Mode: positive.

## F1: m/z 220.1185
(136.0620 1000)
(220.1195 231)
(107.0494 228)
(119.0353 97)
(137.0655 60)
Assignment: Tentative composition C10H14N5O+. Estimated probability 0.51. It comes off at 4.2 min.
Peak assignments: 107.0494 C7H7O+ (C3H7N5 lost); 119.0353 C5H3N4+ (C5H11NO lost); 136.0620 C5H6N5+ (C5H8O lost); 220.1195 C10H14N5O+ (precursor)
Chance of each structure for C10H13N5O [M+H]+: Zeatin, CC(=CCNc1nc[nH]c2ncnc1-2)CO (0.32); none of these (0.68)

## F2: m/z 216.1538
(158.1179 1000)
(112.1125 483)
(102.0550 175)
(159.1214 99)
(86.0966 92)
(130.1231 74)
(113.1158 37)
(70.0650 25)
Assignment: Low-mass fragments fit 112.1125 C7H14N+, 86.0966 C5H12N+. It comes off at 5.6 min.

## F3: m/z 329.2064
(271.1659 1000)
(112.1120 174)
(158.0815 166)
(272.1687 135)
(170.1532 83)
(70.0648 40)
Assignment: C16H29N2O5+; most likely C16H28N2O5 as [M+H]+. No structure assigned. Likely class: Carboxylic acids and derivatives. Estimated probability 0.72. It comes off at 5.9 min.
Peak assignments: 70.0648 C4H8N+; 112.1120 C7H14N+; 158.0815 C7H12NO3+ (C9H17NO2 lost); 170.1532 C10H20NO+ (C6H9NO4 lost); 271.1659 C13H23N2O4+ (C3H6O lost)

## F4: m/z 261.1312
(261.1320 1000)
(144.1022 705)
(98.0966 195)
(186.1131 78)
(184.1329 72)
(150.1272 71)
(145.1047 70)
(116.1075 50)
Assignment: Low-mass fragments fit 116.1075 C6H14NO+, 98.0966 C6H12N+. It comes off at 6.3 min.

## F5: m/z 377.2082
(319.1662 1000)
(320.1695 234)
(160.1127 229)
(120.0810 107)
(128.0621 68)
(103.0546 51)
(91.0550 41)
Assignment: Low-mass fragments fit 160.1127 C11H14N+, 120.0810 C8H10N+, 103.0546 C8H7+. Tentative formulas, best first: C20H29N2O5+ (84% of fragment height). It comes off at 7.1 min.

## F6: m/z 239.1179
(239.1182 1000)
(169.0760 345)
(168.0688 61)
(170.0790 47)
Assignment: C15H15N2O+; most likely C15H14N2O as [M+H]+. No structure assigned. Estimated probability 0.83. It comes off at 8.3 min.
Peak assignments: 168.0688 C11H8N2+•; 169.0760 C11H9N2+ (C4H6O lost); 239.1182 C15H15N2O+ (precursor)

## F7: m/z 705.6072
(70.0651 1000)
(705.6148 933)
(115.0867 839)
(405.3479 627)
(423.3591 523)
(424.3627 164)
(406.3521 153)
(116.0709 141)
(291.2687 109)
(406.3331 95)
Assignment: Low-mass fragments fit 116.0709 C5H10NO2+, 115.0867 C5H11N2O+, 70.0651 C4H8N+. Commonly read as 70.0651 (proline immonium), though other structures fit. Tentative formulas, best first: C43H82N2O3P+ (84% of fragment height). It comes off at 12.0 min.

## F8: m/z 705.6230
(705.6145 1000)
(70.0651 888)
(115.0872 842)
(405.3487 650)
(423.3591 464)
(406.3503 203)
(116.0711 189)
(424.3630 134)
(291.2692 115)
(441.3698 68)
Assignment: Low-mass fragments fit 116.0711 C5H10NO2+, 115.0872 C5H11N2O+, 70.0651 C4H8N+. Commonly read as 70.0651 (proline immonium), though other structures fit. It comes off at 12.6 min.

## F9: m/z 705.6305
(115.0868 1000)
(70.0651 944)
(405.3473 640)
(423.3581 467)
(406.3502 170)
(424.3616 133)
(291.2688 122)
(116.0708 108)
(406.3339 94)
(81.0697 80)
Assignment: Low-mass fragments fit 116.0708 C5H10NO2+, 115.0868 C5H11N2O+, 81.0697 C6H9+, 70.0651 C4H8N+. Commonly read as 70.0651 (proline immonium), though other structures fit. It comes off at 12.6 min.

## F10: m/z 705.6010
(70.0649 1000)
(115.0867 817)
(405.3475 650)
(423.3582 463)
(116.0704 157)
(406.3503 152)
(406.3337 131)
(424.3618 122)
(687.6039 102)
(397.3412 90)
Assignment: Low-mass fragments fit 116.0704 C5H10NO2+, 115.0867 C5H11N2O+, 70.0649 C4H8N+. Commonly read as 70.0649 (proline immonium), though other structures fit. It comes off at 12.7 min.

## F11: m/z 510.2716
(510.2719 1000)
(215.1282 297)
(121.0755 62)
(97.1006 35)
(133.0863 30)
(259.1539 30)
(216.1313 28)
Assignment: Low-mass fragments fit 133.0863 C6H13O3+, 121.0755 C7H9N2+, 97.1006 C7H13+. It comes off at 13.3 min.

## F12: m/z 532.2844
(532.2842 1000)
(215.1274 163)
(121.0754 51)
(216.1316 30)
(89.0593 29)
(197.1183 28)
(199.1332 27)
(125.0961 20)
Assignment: Low-mass fragments fit 121.0754 C7H9N2+, 89.0593 C4H9O2+. Commonly read as 89.0593 (polyethylene glycol unit), though other structures fit. It comes off at 13.3 min.

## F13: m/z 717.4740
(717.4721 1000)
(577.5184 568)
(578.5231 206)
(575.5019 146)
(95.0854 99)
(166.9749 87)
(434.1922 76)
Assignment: Tentative composition C42H67N2NaO4P+. A better scan would help confirm this. It comes off at 18.6 min.

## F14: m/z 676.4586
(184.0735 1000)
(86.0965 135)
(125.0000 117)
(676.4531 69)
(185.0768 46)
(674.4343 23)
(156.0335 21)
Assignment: Tentative composition C35H67NO9P+. It comes off at 19.5 min.
Peak assignments: 86.0965 C5H12N+; 125.0000 C2H6O4P+; 184.0735 C5H15NO4P+; 676.4531 C35H67NO9P+ (precursor)

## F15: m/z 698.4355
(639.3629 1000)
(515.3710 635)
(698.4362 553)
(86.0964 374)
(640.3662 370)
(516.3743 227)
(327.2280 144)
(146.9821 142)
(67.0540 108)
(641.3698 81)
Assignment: Tentative composition C35H66NNaO9P+. It comes off at 19.6 min.
Peak assignments: 67.0540 C5H7+; 86.0964 C5H12N+; 146.9821 C2H5NaO4P+; 639.3629 C32H57NaO9P+ (C3H9N lost); 698.4362 C35H66NNaO9P+ (precursor)

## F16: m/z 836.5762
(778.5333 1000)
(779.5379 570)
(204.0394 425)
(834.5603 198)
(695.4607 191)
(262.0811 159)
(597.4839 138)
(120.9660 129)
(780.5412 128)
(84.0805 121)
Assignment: Tentative composition C45H84NNaO9P+. Estimated probability 0.54. It comes off at 20.3 min.
Peak assignments: 84.0805 C5H10N+; 204.0394 C5H12NNaO4P+; 262.0811 C8H18NNaO5P+; 695.4607 C37H69NaO8P+ (C8H15NO lost); 778.5333 C42H78NNaO8P+ (C3H6O lost)
Chance of each structure for C45H84NO9P [M+Na]+: CCCCCC=CCC=CCCCCCCCC(=O)OC(COC(=O)CCCCCCCCCCCCCCC)COP(=O)(O)OCCNC(=O)CCCCC (0.30); CCCCCCCCC=CCCCCCCCC(=O)OCC(COP(=O)(O)OCCNC(=O)CCCCC)OC(=O)CCCCC=CCCCCCCCCC (0.05); CCCCC=CCCCCCCCC(=O)OCC(COP(=O)(O)OCCNC(=O)CCCCC)OC(=O)CCCCCCCCCC=CCCCCCCCC (0.04); none of these (0.61)

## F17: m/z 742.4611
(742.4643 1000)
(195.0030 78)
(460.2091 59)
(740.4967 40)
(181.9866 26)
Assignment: C37H70NNaO10P+; most likely C37H70NO10P as [M+Na]+. No structure assigned. Likely class: Glycerophospholipids. Estimated probability 0.85. It comes off at 20.4 min.
Peak assignments: 195.0030 C3H9NaO6P+; 742.4643 C37H70NNaO10P+ (precursor)
Chance of each structure for C37H70NO10P [M+Na]+: CCCCCCCCC=CCCCCCCCC(=O)OCC(O)COP(=O)(O)OCC(NC(=O)CCCCCCCCCCCC)C(=O)O (0.09); CCCCCCCCCC=CCCCCCCCCCC(=O)OCC(O)COP(=O)(O)OCC(NC(=O)CCCCCCCCC)C(=O)O (0.05); CCCCCCCCCC=CCCCCCCCC(=O)OCC(O)COP(=O)(O)OCC(NC(=O)CCCCCCCCCCC)C(=O)O (0.03); none of these (0.83)

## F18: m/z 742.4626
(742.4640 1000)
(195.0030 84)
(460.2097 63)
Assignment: C37H70NNaO10P+; most likely C37H70NO10P as [M+Na]+. No structure assigned. A better scan would help confirm this. Estimated probability 0.79. It comes off at 20.5 min.
Peak assignments: 195.0030 C3H9NaO6P+; 742.4640 C37H70NNaO10P+ (precursor)
Chance of each structure for C37H70NO10P [M+Na]+: CCCCCCCCC=CCCCCCCCC(=O)OCC(O)COP(=O)(O)OCC(NC(=O)CCCCCCCCCCCC)C(=O)O (0.06); CCCCCCCCCC=CCCCCCCCCCC(=O)OCC(O)COP(=O)(O)OCC(NC(=O)CCCCCCCCC)C(=O)O (0.03); CCCCCCCCCC=CCCCCCCCC(=O)OCC(O)COP(=O)(O)OCC(NC(=O)CCCCCCCCCCC)C(=O)O (0.03); none of these (0.88)

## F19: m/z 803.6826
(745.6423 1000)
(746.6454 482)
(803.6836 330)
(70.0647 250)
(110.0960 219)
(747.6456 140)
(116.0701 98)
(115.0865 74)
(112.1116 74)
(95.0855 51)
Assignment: Low-mass fragments fit 116.0701 C5H10NO2+, 115.0865 C5H11N2O+, 112.1116 C7H14N+, 110.0960 C7H12N+, 95.0855 C7H11+, 70.0647 C4H8N+. Commonly read as 70.0647 (proline immonium), though other structures fit. It comes off at 21.6 min.

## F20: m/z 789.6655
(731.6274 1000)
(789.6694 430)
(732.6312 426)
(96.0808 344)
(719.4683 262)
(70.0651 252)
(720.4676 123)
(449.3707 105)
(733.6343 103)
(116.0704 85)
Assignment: Low-mass fragments fit 116.0704 C5H10NO2+, 96.0808 C6H10N+, 70.0651 C4H8N+. Commonly read as 70.0651 (proline immonium), though other structures fit. It comes off at 22.0 min.

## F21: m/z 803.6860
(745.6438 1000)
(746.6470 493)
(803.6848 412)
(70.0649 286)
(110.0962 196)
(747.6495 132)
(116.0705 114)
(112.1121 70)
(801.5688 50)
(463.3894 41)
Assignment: Low-mass fragments fit 116.0705 C5H10NO2+, 112.1121 C7H14N+, 110.0962 C7H12N+, 70.0649 C4H8N+. Commonly read as 70.0649 (proline immonium), though other structures fit. It comes off at 22.0 min.

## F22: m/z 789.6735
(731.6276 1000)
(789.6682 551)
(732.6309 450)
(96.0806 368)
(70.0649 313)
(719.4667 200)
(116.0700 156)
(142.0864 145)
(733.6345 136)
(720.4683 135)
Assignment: Low-mass fragments fit 116.0700 C5H10NO2+, 96.0806 C6H10N+, 70.0649 C4H8N+. Commonly read as 70.0649 (proline immonium), though other structures fit. It comes off at 22.0 min.

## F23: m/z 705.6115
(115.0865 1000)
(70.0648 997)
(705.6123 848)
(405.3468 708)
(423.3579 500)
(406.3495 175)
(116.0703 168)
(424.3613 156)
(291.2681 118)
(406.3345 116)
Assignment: C43H81N2O5+; most likely C43H80N2O5 as [M+H]+. No structure assigned. Estimated probability 0.97. It comes off at 22.0 min.
Peak assignments: 70.0648 C4H8N+; 115.0865 C5H11N2O+; 116.0703 C5H10NO2+; 291.2681 C20H35O+; 405.3468 C25H45N2O2+; 423.3579 C25H47N2O3+; 705.6123 C43H81N2O5+ (precursor)
Chance of each structure for C43H80N2O5 [M+H]+: CCCCCCCCC=CCCCCCCCC(=O)OC(CCCCCCCC=CCCCCCCCC)CC(=O)NC(CCCN)C(=O)O (in silico) (0.16); none of these (0.84)

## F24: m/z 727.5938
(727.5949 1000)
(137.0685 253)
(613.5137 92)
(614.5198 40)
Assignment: C43H80N2NaO5+; most likely C43H80N2O5 as [M+Na]+. No structure assigned. Another ion of the same compound would help confirm this. Estimated probability 0.87. It comes off at 22.2 min.
Peak assignments: 137.0685 C5H10N2NaO+; 613.5137 C38H70NaO4+ (C5H10N2O lost); 727.5949 C43H80N2NaO5+ (precursor)

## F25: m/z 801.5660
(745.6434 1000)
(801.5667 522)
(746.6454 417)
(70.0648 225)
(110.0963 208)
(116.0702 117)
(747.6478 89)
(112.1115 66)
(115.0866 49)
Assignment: Low-mass fragments fit 116.0702 C5H10NO2+, 112.1115 C7H14N+, 110.0963 C7H12N+, 70.0648 C4H8N+. Commonly read as 70.0648 (proline immonium), though other structures fit. It comes off at 22.5 min.

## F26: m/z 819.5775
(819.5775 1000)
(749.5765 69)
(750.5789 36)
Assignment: Tentative composition C42H84NaO13+. Another ion of the same compound would help confirm this. Estimated probability 0.52. It comes off at 22.5 min.
Peak assignments: 749.5765 C41H81O11+ (CH3NaO2 lost); 819.5775 C42H84NaO13+ (precursor)

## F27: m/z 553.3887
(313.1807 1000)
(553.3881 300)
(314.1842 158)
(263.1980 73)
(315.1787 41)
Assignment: C30H58NaO5S+; most likely C30H58O5S as [M+Na]+. No structure assigned. Estimated probability 0.71. It comes off at 22.6 min.
Peak assignments: 263.1980 C15H28NaO2+; 313.1807 C15H30NaO3S+; 553.3881 C30H58NaO5S+ (precursor)
Chance of each structure for C30H58O5S [M+Na]+: Didodecyl 3,3'-sulphinylbispropionate, CCCCCCCCCCCCOC(=O)CC[S+]([O-])CCC(=O)OCCCCCCCCCCCC (0.37); none of these (0.63)

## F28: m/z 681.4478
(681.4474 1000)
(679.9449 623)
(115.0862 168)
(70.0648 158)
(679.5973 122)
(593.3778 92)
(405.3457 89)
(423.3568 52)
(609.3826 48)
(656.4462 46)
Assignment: Low-mass fragments fit 115.0862 C5H11N2O+, 70.0648 C4H8N+. Commonly read as 70.0648 (proline immonium), though other structures fit. It comes off at 22.6 min.

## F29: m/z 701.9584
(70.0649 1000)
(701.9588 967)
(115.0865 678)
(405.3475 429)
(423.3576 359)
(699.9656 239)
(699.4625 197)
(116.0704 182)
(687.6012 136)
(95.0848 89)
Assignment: Low-mass fragments fit 116.0704 C5H10NO2+, 115.0865 C5H11N2O+, 95.0848 C7H11+, 70.0649 C4H8N+. Commonly read as 70.0649 (proline immonium), though other structures fit. It comes off at 22.7 min.

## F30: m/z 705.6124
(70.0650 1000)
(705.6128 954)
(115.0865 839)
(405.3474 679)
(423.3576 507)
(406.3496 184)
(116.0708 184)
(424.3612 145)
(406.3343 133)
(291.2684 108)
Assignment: C43H81N2O5+; most likely C43H80N2O5 as [M+H]+. No structure assigned. Likely class: Carboxylic acids and derivatives. Estimated probability 0.97. It comes off at 22.7 min.
Peak assignments: 70.0650 C4H8N+; 115.0865 C5H11N2O+; 116.0708 C5H10NO2+; 291.2684 C20H35O+; 405.3474 C25H45N2O2+; 406.3343 C25H44NO3+; 423.3576 C25H47N2O3+; 705.6128 C43H81N2O5+ (precursor)
Chance of each structure for C43H80N2O5 [M+H]+: CCCCCCCCC=CCCCCCCCC(=O)OC(CCCCCCCC=CCCCCCCCC)CC(=O)NC(CCCN)C(=O)O (in silico) (0.16); none of these (0.84)

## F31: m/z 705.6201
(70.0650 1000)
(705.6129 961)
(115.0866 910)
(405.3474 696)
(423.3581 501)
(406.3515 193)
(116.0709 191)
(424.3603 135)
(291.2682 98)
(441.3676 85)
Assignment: C43H81N2O5+; most likely C43H80N2O5 as [M+H]+. No structure assigned. Estimated probability 0.97. It comes off at 23.1 min.
Peak assignments: 70.0650 C4H8N+; 115.0866 C5H11N2O+; 116.0709 C5H10NO2+; 291.2682 C20H35O+; 405.3474 C25H45N2O2+; 423.3581 C25H47N2O3+; 441.3676 C25H49N2O4+; 705.6129 C43H81N2O5+ (precursor)
Chance of each structure for C43H80N2O5 [M+H]+: CCCCCCCCC=CCCCCCCCC(=O)OC(CCCCCCCC=CCCCCCCCC)CC(=O)NC(CCCN)C(=O)O (in silico) (0.16); none of these (0.84)

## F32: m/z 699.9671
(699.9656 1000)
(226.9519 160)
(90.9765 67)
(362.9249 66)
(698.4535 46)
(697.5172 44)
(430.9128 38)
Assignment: Reads as inorganic or metal-containing ion. Estimated probability 0.80. It comes off at 23.4 min.

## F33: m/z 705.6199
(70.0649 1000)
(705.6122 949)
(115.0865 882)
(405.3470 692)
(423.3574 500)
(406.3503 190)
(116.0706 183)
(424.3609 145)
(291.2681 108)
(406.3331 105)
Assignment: C43H81N2O5+; most likely C43H80N2O5 as [M+H]+. No structure assigned. Likely class: Carboxylic acids and derivatives. Estimated probability 0.97. It comes off at 23.7 min.
Peak assignments: 70.0649 C4H8N+; 115.0865 C5H11N2O+; 116.0706 C5H10NO2+; 291.2681 C20H35O+; 405.3470 C25H45N2O2+; 406.3331 C25H44NO3+; 423.3574 C25H47N2O3+; 705.6122 C43H81N2O5+ (precursor)
Chance of each structure for C43H80N2O5 [M+H]+: CCCCCCCCC=CCCCCCCCC(=O)OC(CCCCCCCC=CCCCCCCCC)CC(=O)NC(CCCN)C(=O)O (in silico) (0.16); none of these (0.84)

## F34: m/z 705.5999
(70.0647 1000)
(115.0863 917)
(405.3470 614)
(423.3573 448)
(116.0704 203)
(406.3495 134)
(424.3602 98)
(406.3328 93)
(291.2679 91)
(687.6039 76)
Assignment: Low-mass fragments fit 116.0704 C5H10NO2+, 115.0863 C5H11N2O+, 70.0647 C4H8N+. Commonly read as 70.0647 (proline immonium), though other structures fit. It comes off at 24.3 min.

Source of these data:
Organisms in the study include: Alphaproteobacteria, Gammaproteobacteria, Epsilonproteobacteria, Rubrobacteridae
Instrument: maXis
Material: bacterial cells
Extract: acetone extract of biomass
Method: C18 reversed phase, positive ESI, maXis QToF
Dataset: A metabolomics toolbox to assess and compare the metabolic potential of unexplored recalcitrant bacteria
